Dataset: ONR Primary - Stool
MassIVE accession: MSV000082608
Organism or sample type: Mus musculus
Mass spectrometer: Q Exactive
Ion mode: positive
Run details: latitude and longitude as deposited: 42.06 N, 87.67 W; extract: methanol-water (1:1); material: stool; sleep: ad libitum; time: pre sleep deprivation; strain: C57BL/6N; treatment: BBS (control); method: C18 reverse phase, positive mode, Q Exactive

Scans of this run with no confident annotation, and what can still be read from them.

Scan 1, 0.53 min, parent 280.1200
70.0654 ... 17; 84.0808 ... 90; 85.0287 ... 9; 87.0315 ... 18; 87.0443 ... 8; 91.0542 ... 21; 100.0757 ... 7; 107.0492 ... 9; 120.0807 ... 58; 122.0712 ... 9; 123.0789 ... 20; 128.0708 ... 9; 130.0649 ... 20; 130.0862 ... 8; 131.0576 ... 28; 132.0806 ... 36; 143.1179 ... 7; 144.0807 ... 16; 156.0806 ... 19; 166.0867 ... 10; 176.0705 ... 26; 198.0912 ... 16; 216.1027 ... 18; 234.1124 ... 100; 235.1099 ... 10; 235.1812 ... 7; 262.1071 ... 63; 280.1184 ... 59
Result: Reads as metal adduct ion.

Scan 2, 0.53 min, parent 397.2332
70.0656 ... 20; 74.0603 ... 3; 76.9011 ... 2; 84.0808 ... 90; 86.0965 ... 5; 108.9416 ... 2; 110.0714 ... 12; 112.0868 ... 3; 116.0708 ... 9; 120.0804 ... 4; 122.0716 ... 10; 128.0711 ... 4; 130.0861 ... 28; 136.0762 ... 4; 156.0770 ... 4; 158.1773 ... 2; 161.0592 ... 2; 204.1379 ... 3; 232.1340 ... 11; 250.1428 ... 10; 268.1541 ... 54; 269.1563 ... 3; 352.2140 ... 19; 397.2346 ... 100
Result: Fragments with one fitting formula: 130.0861 C6H12NO2+, 116.0708 C5H10NO2+, 110.0714 C5H8N3+, 86.0965 C5H12N+, 84.0808 C5H10N+, 70.0656 C4H8N+. Commonly read as 84.0808 (lysine or pipecolate immonium), 70.0656 (proline immonium), though other structures fit. Ranked ion formulas (unconfirmed): C19H30N6NaO2+ (91% of fragment height).

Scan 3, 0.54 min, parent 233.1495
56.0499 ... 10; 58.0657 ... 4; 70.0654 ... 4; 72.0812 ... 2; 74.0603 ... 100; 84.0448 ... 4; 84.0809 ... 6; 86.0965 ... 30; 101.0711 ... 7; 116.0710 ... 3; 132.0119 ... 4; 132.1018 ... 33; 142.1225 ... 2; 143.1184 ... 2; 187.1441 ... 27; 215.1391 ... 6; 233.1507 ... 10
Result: Likely formula C10H20N2O4 ([M+H]+, ion C10H21N2O4+). Likely class: Carboxylic acids and derivatives.
Ranked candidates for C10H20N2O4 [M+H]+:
  Threonylleucine, CC(C)CC(NC(=O)C(N)C(C)O)C(=O)O (30%)
  Thr-Ile, CCC(C)C(NC(=O)C(N)C(C)O)C(=O)O (10%)
  not listed (60%)
Peaks:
  56.0499 C3H6N+
  70.0654 C4H8N+
  74.0603 C3H8NO+
  84.0809 C5H10N+
  86.0965 C5H12N+
  101.0711 C4H9N2O+
  132.1018 C6H14NO2+
  187.1441 C9H19N2O2+
  215.1391 C10H19N2O3+
  233.1507 C10H21N2O4+ (precursor)

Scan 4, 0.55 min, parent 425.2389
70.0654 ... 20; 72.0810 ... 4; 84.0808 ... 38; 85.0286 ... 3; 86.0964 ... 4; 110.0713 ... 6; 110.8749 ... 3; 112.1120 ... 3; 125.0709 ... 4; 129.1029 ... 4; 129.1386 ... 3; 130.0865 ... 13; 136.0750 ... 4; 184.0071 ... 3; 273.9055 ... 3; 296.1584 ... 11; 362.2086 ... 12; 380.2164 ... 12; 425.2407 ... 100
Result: Fragments with one fitting formula: 130.0865 C6H12NO2+, 129.1386 C7H17N2+, 129.1029 C6H13N2O+, 125.0709 C6H9N2O+, 112.1120 C7H14N+, 110.0713 C5H8N3+, 86.0964 C5H12N+, 85.0286 C4H5O2+, 84.0808 C5H10N+, 72.0810 C4H10N+, 70.0654 C4H8N+. Commonly read as 110.0713 (histidine immonium), 84.0808 (lysine or pipecolate immonium), 70.0654 (proline immonium), though other structures fit. Ranked ion formulas (unconfirmed): C20H33N4O6+ (82% of fragment height).

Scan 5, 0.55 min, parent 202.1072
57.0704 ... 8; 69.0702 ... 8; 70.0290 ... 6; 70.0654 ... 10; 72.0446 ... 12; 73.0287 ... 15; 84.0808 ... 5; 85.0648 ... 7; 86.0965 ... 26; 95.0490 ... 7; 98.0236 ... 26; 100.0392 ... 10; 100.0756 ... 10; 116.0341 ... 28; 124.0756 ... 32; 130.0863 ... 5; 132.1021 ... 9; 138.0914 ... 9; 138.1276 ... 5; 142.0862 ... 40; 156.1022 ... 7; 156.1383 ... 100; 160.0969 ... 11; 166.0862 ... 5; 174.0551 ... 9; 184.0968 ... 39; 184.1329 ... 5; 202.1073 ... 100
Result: [M+H-H2O]+ of C9H17NO5, probably pantothenic acid, CC(C)(CO)C(O)C(=O)NCCC(=O)O. Likely class: Organooxygen compounds.
Ranked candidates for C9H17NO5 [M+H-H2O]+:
  pantothenic acid, CC(C)(CO)C(O)C(=O)NCCC(=O)O (84%)
  not listed (16%)
Peaks:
  57.0704 C4H9+
  69.0702 C5H9+
  70.0290 C3H4NO+
  70.0654 C4H8N+
  72.0446 C3H6NO+
  73.0287 C3H5O2+
  84.0808 C5H10N+
  85.0648 C5H9O+
  86.0965 C5H12N+
  95.0490 C6H7O+
  98.0236 C4H4NO2+
  100.0392 C4H6NO2+
  100.0756 C5H10NO+
  116.0341 C4H6NO3+ (piece *C(=O)NCCC(=O)O)
  124.0756 C7H10NO+
  130.0863 C6H12NO2+
  132.1021 C6H14NO2+
  138.0914 C8H12NO+
  142.0862 C7H12NO2+
  156.1022 C8H14NO2+
  160.0969 C7H14NO3+
  166.0862 C9H12NO2+
  184.0968 C9H14NO3+
  202.1073 C9H16NO4+ (precursor)

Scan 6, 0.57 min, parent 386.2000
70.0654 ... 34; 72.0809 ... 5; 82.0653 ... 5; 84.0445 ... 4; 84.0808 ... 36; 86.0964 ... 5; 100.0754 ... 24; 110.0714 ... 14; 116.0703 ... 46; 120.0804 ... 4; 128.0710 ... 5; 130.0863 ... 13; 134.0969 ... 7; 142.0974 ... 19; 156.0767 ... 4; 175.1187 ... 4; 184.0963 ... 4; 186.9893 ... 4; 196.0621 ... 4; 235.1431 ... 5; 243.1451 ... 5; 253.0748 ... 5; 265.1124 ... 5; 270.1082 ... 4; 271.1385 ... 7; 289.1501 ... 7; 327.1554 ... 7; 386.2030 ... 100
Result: Fragments with one fitting formula: 156.0767 C6H10N3O2+, 142.0974 C6H12N3O+, 134.0969 C9H12N+, 130.0863 C6H12NO2+, 128.0710 C6H10NO2+, 120.0804 C8H10N+, 116.0703 C5H10NO2+, 110.0714 C5H8N3+, 86.0964 C5H12N+, 84.0808 C5H10N+, 84.0445 C4H6NO+, 82.0653 C5H8N+, 72.0809 C4H10N+, 70.0654 C4H8N+. Commonly read as 110.0714 (histidine immonium), 84.0808 (lysine or pipecolate immonium), 70.0654 (proline immonium), though other structures fit.

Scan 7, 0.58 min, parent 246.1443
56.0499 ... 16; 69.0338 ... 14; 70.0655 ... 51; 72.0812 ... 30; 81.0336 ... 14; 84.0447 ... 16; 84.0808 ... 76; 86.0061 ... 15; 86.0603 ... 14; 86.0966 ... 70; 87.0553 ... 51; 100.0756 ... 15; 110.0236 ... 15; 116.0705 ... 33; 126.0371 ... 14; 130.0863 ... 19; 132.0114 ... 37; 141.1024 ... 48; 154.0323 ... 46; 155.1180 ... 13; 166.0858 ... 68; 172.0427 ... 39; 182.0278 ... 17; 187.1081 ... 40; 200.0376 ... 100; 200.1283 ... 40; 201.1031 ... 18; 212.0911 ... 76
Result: Fragments with one fitting formula: 155.1180 C8H15N2O+, 141.1024 C7H13N2O+, 130.0863 C6H12NO2+, 116.0705 C5H10NO2+, 100.0756 C5H10NO+, 87.0553 C3H7N2O+, 86.0966 C5H12N+, 86.0603 C4H8NO+, 84.0808 C5H10N+, 84.0447 C4H6NO+, 81.0336 C5H5O+, 72.0812 C4H10N+, 70.0655 C4H8N+, 69.0338 C4H5O+, 56.0499 C3H6N+. Commonly read as 86.0966 (leucine or isoleucine immonium), 84.0808 (lysine or pipecolate immonium), 84.0447 (glutamate or glutamine fragment), though other structures fit.

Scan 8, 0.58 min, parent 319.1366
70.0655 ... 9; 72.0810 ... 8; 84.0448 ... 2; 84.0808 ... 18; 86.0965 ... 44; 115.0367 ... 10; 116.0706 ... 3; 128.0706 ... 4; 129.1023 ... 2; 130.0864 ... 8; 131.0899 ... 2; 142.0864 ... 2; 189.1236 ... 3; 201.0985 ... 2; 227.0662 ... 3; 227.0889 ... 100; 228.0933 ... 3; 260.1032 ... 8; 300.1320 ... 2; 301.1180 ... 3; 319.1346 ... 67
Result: Fragments with one fitting formula: 130.0864 C6H12NO2+, 86.0965 C5H12N+, 84.0808 C5H10N+, 72.0810 C4H10N+, 70.0655 C4H8N+. Commonly read as 86.0965 (leucine or isoleucine immonium), 84.0808 (lysine or pipecolate immonium), though other structures fit.

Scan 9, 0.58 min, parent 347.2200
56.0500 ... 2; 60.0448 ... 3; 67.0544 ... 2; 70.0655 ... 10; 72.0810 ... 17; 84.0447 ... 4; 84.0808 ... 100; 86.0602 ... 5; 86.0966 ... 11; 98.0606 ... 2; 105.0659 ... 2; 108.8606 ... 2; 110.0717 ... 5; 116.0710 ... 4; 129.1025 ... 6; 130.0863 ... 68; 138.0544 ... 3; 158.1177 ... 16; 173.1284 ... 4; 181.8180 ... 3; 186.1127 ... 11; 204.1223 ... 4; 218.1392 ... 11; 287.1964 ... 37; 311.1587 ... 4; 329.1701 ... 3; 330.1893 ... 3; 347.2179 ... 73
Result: Tentative composition C16H31N2O6+.
Ranked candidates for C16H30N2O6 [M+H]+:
  CC(C)(C)OC(=O)NCCCCC(NC(=O)OC(C)(C)C)C(=O)O (34%)
  not listed (66%)
Peaks:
  70.0655 C4H8N+
  72.0810 C4H10N+
  84.0808 C5H10N+
  86.0602 C4H8NO+
  86.0966 C5H12N+
  129.1025 C6H13N2O+
  130.0863 C6H12NO2+
  158.1177 C8H16NO2+
  186.1127 C9H16NO3+
  204.1223 C9H18NO4+
  218.1392 C10H20NO4+
  287.1964 C14H27N2O4+
  347.2179 C16H31N2O6+ (precursor)

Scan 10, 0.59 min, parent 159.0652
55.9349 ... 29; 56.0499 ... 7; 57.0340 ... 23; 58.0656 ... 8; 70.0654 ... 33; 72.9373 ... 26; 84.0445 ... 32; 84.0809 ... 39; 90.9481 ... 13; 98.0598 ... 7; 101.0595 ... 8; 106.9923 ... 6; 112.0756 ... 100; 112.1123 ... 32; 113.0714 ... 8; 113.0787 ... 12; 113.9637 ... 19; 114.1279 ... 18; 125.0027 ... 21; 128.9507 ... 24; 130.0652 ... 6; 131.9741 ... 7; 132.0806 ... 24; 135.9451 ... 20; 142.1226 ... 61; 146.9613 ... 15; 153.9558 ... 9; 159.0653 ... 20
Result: Fragments with one fitting formula: 113.0714 C5H9N2O+, 101.0595 C5H9O2+, 98.0598 C5H8NO+, 84.0445 C4H6NO+, 57.0340 C3H5O+, 56.0499 C3H6N+. Commonly read as 84.0445 (glutamate or glutamine fragment), though other structures fit.

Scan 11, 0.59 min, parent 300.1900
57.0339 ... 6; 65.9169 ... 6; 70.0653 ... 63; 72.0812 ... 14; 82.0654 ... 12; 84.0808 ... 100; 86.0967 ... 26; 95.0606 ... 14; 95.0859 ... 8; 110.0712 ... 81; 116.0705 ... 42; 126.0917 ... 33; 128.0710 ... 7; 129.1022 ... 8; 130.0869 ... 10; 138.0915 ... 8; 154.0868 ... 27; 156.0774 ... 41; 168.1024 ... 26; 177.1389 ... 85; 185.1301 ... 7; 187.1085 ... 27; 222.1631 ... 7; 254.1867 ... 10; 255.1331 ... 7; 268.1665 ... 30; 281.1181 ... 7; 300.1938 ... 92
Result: Fragments with one fitting formula: 138.0915 C8H12NO+, 130.0869 C6H12NO2+, 129.1022 C6H13N2O+, 116.0705 C5H10NO2+, 110.0712 C5H8N3+, 95.0859 C7H11+, 95.0606 C5H7N2+, 86.0967 C5H12N+, 84.0808 C5H10N+, 82.0654 C5H8N+, 72.0812 C4H10N+, 70.0653 C4H8N+, 57.0339 C3H5O+. Commonly read as 110.0712 (histidine immonium), 86.0967 (leucine or isoleucine immonium), 84.0808 (lysine or pipecolate immonium), though other structures fit.

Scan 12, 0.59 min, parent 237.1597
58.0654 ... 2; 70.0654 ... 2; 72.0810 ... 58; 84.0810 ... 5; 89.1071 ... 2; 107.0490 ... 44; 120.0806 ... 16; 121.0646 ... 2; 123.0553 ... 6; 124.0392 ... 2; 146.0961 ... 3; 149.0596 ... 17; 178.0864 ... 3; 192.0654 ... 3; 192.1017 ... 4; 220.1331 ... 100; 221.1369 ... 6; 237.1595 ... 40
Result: [M+H]+ of C13H20N2O2; best candidate, uncertain: N-(4-aminobutyl)-3-(4-hydroxyphenyl)propanimidic acid, NCCCCNC(=O)CCc1ccc(O)cc1.
Ranked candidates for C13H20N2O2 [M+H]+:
  N-(4-aminobutyl)-3-(4-hydroxyphenyl)propanimidic acid, NCCCCNC(=O)CCc1ccc(O)cc1 (63%)
  N-(4-aminobutyl)-3-(2-hydroxyphenyl)propanamide, NCCCCNC(=O)CCc1ccccc1O (4%)
  not listed (33%)
Peaks:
  72.0810 C4H10N+
  84.0810 C5H10N+
  107.0490 C7H7O+
  120.0806 C8H10N+
  123.0553 C6H7N2O+
  149.0596 C9H9O2+
  220.1331 C13H18NO2+
  237.1595 C13H21N2O2+ (precursor)

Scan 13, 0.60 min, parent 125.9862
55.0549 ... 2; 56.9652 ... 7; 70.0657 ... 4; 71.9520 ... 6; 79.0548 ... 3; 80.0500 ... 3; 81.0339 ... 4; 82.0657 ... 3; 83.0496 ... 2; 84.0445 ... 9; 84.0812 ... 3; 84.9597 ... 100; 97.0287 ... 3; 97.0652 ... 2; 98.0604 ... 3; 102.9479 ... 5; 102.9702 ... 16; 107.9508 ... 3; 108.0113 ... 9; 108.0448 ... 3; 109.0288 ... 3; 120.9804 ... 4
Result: Reads as calcium adduct ion (CaC3H4NO2+).

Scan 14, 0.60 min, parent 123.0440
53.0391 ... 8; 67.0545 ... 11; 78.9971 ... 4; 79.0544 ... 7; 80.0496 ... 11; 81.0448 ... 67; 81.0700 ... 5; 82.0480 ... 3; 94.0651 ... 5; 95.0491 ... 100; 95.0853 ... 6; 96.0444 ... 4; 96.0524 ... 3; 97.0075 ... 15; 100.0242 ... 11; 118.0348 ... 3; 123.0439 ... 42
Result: Likely formula C7H6O2 ([M+H]+, ion C7H7O2+).
Ranked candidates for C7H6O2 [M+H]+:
  3-Hydroxybenzaldehyde, O=Cc1cccc(O)c1 (7%)
  4-hydroxybenzaldehyde, O=Cc1ccc(O)cc1 (5%)
  2-Hydroxybenzaldehyde, O=Cc1ccccc1O (4%)
  not listed (84%)
Peaks:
  53.0391 C4H5+
  67.0545 C5H7+
  79.0544 C6H7+
  95.0491 C6H7O+
  123.0439 C7H7O2+ (precursor)

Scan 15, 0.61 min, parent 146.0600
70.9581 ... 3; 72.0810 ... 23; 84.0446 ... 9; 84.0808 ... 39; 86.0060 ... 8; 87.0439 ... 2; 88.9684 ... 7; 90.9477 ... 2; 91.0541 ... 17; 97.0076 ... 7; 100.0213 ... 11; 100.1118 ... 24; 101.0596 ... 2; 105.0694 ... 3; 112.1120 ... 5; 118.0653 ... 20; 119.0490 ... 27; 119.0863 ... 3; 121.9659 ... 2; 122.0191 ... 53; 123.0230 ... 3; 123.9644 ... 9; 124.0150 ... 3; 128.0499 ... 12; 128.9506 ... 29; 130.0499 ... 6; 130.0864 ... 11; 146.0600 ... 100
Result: Tentative composition C9H8NO+. Possibly formed in the source. Much of the strong signal is not assigned to this ion.

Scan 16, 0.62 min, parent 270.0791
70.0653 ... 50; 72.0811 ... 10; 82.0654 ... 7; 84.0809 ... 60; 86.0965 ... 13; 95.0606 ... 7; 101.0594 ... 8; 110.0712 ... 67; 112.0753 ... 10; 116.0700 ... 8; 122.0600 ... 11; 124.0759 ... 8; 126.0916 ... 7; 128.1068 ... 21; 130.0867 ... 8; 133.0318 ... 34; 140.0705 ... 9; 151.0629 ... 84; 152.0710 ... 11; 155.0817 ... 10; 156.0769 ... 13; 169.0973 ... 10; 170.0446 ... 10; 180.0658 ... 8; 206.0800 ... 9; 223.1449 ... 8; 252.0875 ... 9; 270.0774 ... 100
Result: Fragments with one fitting formula: 152.0710 C8H10NO2+, 140.0705 C7H10NO2+, 130.0867 C6H12NO2+, 128.1068 C7H14NO+, 126.0916 C7H12NO+, 124.0759 C7H10NO+, 122.0600 C7H8NO+, 116.0700 C5H10NO2+, 86.0965 C5H12N+, 84.0809 C5H10N+, 82.0654 C5H8N+, 72.0811 C4H10N+, 70.0653 C4H8N+. Commonly read as 86.0965 (leucine or isoleucine immonium), 84.0809 (lysine or pipecolate immonium), 70.0653 (proline immonium), though other structures fit.

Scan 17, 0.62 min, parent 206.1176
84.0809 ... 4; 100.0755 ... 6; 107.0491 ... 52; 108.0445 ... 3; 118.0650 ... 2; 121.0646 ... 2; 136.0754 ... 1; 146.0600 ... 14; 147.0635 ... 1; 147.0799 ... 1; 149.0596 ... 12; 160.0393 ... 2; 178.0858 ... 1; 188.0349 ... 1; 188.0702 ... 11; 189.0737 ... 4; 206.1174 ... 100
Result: [M+H]+ of C12H15NO2; best candidate, uncertain: N-cyclopropyl-3-(4-hydroxyphenyl)propanamide, O=C(CCc1ccc(O)cc1)NC1CC1.
Ranked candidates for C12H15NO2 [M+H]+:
  N-cyclopropyl-3-(4-hydroxyphenyl)propanamide, O=C(CCc1ccc(O)cc1)NC1CC1 (53%)
  not listed (47%)
Peaks:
  84.0809 C5H10N+
  100.0755 C5H10NO+
  107.0491 C7H7O+
  108.0445 C6H6NO+
  146.0600 C9H8NO+
  149.0596 C9H9O2+
  206.1174 C12H16NO2+ (precursor)

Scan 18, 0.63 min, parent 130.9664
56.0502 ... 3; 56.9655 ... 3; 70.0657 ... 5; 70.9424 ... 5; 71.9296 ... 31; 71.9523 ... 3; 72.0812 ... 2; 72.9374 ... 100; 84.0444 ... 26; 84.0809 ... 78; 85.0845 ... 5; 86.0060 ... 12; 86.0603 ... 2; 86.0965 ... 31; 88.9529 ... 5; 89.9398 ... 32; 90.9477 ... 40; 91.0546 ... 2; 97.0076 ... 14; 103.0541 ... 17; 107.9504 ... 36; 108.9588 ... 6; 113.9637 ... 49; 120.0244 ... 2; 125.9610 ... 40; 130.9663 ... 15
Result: Reads as inorganic or metal-containing ion.

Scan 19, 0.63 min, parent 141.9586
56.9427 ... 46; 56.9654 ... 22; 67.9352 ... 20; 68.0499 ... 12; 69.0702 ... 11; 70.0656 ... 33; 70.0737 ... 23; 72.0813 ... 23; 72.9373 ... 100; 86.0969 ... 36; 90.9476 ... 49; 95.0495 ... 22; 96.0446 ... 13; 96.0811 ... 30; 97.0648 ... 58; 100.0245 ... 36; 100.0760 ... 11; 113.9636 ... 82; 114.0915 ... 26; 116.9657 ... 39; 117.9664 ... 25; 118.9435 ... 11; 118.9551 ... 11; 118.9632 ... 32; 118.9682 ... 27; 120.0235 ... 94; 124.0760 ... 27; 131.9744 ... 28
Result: Reads as iron adduct ion (FeC3H4NO2+).
